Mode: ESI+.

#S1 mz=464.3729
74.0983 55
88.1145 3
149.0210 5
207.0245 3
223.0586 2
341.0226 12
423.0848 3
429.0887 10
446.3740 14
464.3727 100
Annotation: Best ion formula, uncertain: C28H50NO4+. A better scan would help confirm this. Observed at 3.4 min.

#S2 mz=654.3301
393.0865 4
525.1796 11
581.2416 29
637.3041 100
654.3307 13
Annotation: Tentatively CC(C)(C)c1ccc(OP2(=O)OCC3(CO2)COP(=O)(Oc2ccc(C(C)(C)C)cc2C(C)(C)C)OC3)c(C(C)(C)C)c1 (C33H50O8P2, [M+NH4]+). (p = 0.63). Observed at 2.7 min.
Fragment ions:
  m/z 393.0865 C15H23O8P2+
  m/z 525.1796 C25H35O8P2+
  m/z 581.2416 C29H43O8P2+ (loss of C4H11N)
  m/z 637.3041 C33H51O8P2+ (loss of NH3)
  m/z 654.3307 C33H54NO8P2+ (precursor)
Possible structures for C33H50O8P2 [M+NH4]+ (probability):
  CC(C)(C)c1ccc(OP2(=O)OCC3(CO2)COP(=O)(Oc2ccc(C(C)(C)C)cc2C(C)(C)C)OC3)c(C(C)(C)C)c1 63%
  none of these 37%

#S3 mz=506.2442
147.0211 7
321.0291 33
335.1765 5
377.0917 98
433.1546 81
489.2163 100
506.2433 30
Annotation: Likely formula C23H38O7P2 ([M+NH4]+, ion C23H42NO7P2+). (p = 0.81). Observed at 2.1 min.
Fragment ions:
  m/z 147.0211 C5H8O3P+
  m/z 321.0291 C11H15O7P2+
  m/z 377.0917 C15H23O7P2+
  m/z 433.1546 C19H31O7P2+ (loss of C4H11N)
  m/z 489.2163 C23H39O7P2+ (loss of NH3)
  m/z 506.2433 C23H42NO7P2+ (precursor)
Possible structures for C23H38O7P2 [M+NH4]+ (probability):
  CC(C)(C)c1cc(C(C)(C)C)c(OP2OCC3(CO2)COP(=O)(O)OC3)c(C(C)(C)C)c1 (in silico) 18%
  none of these 82%

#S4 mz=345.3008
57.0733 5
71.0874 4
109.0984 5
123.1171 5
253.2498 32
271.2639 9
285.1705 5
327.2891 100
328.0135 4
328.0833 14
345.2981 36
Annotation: Likely formula C20H40O4 ([M+H]+, ion C20H41O4+). A better scan would help confirm this. (p = 0.85). Observed at 3.1 min.
Fragment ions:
  m/z 123.1171 C9H15+
  m/z 271.2639 C17H35O2+ (loss of C3H6O2)
  m/z 327.2891 C20H39O3+ (loss of H2O)
  m/z 345.2981 C20H41O4+ (precursor)

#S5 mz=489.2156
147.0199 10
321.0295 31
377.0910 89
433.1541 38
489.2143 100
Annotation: Best ion formula, uncertain: C23H39O7P2+. This ion alone may not settle the call. (p = 0.80). Observed at 2.2 min.
Fragment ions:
  m/z 147.0199 C5H8O3P+
  m/z 321.0295 C11H15O7P2+
  m/z 377.0910 C15H23O7P2+
  m/z 433.1541 C19H31O7P2+ (loss of C4H8)
  m/z 489.2143 C23H39O7P2+ (precursor)

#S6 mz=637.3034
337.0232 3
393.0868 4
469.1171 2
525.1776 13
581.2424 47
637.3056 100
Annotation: Best ion formula, uncertain: C33H51O8P2+. This ion alone may not settle the call. (p = 0.75). Observed at 2.7 min.
Fragment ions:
  m/z 337.0232 C11H15O8P2+
  m/z 393.0868 C15H23O8P2+
  m/z 469.1171 C21H27O8P2+
  m/z 525.1776 C25H35O8P2+
  m/z 581.2424 C29H43O8P2+ (loss of C4H8)
  m/z 637.3056 C33H51O8P2+ (precursor)

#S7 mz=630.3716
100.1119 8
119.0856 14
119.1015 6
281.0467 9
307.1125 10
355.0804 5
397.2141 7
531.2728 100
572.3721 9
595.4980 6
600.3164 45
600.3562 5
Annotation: Low-mass fragments fit 119.0856 C9H11+, 100.1119 C6H14N+. No confident formula. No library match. Observed at 2.6 min.

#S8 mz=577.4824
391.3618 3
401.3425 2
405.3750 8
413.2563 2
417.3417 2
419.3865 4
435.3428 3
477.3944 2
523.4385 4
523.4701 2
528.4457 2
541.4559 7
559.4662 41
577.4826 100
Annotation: Best ion formula, uncertain: C36H65O5+. This ion alone may not settle the call. Observed at 3.4 min.

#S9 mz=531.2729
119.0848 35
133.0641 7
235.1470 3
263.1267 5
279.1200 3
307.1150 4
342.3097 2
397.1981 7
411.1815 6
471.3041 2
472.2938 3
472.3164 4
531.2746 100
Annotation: Low-mass fragments fit 119.0848 C9H11+. Tentative formulas, best first: C25H43N2O8S+ (score 0.09, explains 81%). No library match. Observed at 2.3 min.

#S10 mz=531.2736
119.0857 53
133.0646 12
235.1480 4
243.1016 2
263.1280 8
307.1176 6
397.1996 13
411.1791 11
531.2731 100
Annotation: Best ion formula, uncertain: C33H39O6+. This ion alone may not settle the call. (p = 0.86). Observed at 2.1 min.
Fragment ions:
  m/z 119.0857 C9H11+
  m/z 133.0646 C9H9O+
  m/z 235.1480 C18H19+
  m/z 243.1016 C15H15O3+
  m/z 263.1280 C15H19O4+
  m/z 307.1176 C16H19O6+
  m/z 397.1996 C24H29O5+
  m/z 411.1791 C24H27O6+
  m/z 531.2731 C33H39O6+ (precursor)

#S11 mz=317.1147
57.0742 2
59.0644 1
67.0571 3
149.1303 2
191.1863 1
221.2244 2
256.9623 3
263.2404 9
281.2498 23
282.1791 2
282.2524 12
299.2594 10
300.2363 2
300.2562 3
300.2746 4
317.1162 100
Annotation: The ion is C16H22KO4+. This ion alone may not settle the call. Observed at 3.2 min.

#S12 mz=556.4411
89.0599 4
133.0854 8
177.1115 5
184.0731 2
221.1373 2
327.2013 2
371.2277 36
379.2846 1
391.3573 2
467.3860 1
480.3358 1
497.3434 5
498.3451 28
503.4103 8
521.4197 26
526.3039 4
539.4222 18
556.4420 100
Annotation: [M+NH4]+ of C28H58O9; a weak lead is Octaethylene glycol monododecyl ether, CCCCCCCCCCCCOCCOCCOCCOCCOCCOCCOCCOCCO or something close to it. Observed at 1.6 min.

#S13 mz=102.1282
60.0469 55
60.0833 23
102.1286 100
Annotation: Best ion formula, uncertain: C6H16N+. Observed at 2.8 min.

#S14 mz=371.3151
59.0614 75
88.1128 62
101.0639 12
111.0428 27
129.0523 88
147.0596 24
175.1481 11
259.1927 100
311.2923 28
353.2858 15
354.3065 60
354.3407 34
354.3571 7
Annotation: Low-mass fragments fit 88.1128 C5H14N+, 59.0614 C2H7N2+. No confident formula. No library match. Observed at 3.4 min.

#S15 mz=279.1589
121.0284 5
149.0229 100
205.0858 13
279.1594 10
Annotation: Likely formula C16H22O4 ([M+H]+, ion C16H23O4+). Class: Benzene and substituted derivatives. (p = 0.86). Observed at 1.3 min.
Fragment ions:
  m/z 121.0284 C7H5O2+
  m/z 149.0229 C8H5O3+
  m/z 205.0858 C12H13O3+ (loss of C4H10O)
  m/z 279.1594 C16H23O4+ (precursor)
Possible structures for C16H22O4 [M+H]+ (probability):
  Dibutyl phthalate, CCCCOC(=O)c1ccccc1C(=O)OCCCC 32%
  Butyl isobutyl phthalate, CCCCOC(=O)c1ccccc1C(=O)OCC(C)C 9%
  Octyl hydrogen phthalate, CCCCCCCCOC(=O)c1ccccc1C(=O)O 9%
  none of these 50%

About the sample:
Method: positive mode
Run type: pooled QC
Dataset: Metabolomics Workbench ST000753 - GNPS - Comparison of the metabolome and lipidome of wild type and mdx/mTR mice
Keywords: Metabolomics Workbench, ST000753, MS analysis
